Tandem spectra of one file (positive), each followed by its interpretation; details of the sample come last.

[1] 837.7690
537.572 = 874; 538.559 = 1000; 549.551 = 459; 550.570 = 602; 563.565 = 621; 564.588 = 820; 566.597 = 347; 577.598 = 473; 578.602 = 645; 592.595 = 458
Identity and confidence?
Tentative composition C51H101N2O6+. This ion alone may not settle the call. Eluted at 27.9 min.
Assigned peaks: 538.559 = C35H72NO2+

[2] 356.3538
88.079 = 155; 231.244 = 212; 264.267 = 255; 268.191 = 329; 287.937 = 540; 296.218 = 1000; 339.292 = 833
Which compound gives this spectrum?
Ion formula C22H46NO2+; adduct and structure open. Some main peaks are unassigned, so the spectrum may be mixed. Eluted at 27.9 min.

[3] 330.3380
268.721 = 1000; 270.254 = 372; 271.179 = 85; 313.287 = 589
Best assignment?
Ion formula C20H44NO2+; adduct and structure open. Some main peaks are unassigned, so the spectrum may be mixed. Eluted at 27.9 min.

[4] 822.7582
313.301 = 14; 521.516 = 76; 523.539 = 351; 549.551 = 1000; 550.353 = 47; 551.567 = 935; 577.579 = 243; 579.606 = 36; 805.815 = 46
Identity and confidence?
Tentative composition C51H100NO6+. A better scan would help confirm this. Eluted at 27.9 min.

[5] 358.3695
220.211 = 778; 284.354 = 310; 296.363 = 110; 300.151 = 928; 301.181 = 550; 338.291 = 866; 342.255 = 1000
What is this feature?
Tentative composition C22H48NO2+. Some main peaks are unassigned, so the spectrum may be mixed. Eluted at 28.0 min.

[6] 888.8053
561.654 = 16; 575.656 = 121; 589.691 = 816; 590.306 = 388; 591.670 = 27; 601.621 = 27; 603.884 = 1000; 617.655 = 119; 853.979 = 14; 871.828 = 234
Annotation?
Tentative composition C56H106NO6+. Some main peaks are unassigned, so the spectrum may be mixed. Eluted at 28.0 min.

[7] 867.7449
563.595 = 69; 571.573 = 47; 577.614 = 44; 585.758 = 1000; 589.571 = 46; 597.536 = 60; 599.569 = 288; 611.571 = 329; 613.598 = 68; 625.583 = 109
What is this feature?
Ion formula C54H100NaO6+; adduct and structure open. A better scan would help confirm this. Eluted at 28.0 min.

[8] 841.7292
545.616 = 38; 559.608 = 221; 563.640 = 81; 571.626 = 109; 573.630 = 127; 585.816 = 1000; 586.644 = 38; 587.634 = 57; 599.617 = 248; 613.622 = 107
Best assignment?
Ion formula C52H98NaO6+; adduct and structure open. A better scan would help confirm this. Eluted at 28.0 min.

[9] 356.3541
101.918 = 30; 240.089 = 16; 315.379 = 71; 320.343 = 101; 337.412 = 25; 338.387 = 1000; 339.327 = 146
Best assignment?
Ion formula C22H46NO2+; adduct and structure open. Some main peaks are unassigned, so the spectrum may be mixed. Eluted at 28.1 min.

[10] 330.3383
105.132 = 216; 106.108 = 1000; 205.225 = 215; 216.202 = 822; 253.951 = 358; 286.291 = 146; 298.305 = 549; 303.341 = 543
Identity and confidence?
Tentative composition C20H44NO2+. Some main peaks are unassigned, so the spectrum may be mixed. Eluted at 28.1 min.

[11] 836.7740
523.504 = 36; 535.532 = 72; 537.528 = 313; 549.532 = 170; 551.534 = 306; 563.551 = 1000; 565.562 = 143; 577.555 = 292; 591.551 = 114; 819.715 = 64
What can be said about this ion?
Ion formula C52H102NO6+; adduct and structure open. A better scan would help confirm this. Eluted at 28.1 min.

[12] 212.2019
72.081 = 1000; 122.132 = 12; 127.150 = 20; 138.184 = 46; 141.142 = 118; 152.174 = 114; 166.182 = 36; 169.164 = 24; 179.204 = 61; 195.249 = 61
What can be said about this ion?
Tentative composition C13H26NO+. A better scan would help confirm this. Eluted at 28.1 min.
Assigned peaks: 72.081 = C4H10N+

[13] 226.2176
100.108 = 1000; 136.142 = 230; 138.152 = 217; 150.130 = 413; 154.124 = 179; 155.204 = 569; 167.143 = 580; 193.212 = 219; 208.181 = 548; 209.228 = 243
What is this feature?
Tentative composition C14H28NO+. A better scan would help confirm this. Some main peaks are unassigned, so the spectrum may be mixed. Eluted at 28.1 min.

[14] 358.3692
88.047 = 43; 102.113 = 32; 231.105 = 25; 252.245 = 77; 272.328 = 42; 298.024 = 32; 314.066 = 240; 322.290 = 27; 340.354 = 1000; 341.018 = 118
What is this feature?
Tentative composition C22H48NO2+. Eluted at 28.1 min.

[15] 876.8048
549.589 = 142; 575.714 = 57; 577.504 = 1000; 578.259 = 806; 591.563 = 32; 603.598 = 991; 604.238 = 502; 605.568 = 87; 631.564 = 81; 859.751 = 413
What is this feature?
Tentative composition C55H106NO6+. Eluted at 28.2 min.

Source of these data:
Source: Homo sapiens
MS platform: LTQ Orbitrap Velos
Preparation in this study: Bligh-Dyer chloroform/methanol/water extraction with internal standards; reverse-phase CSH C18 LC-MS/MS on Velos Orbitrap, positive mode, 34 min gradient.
Time: 48 h
Material: cells
Treatment: viral protein orf8 plasmid
Strain: HEK293T
Title: A global lipid map reveals host dependency factors conserved across SARS-CoV-2 variants
MassIVE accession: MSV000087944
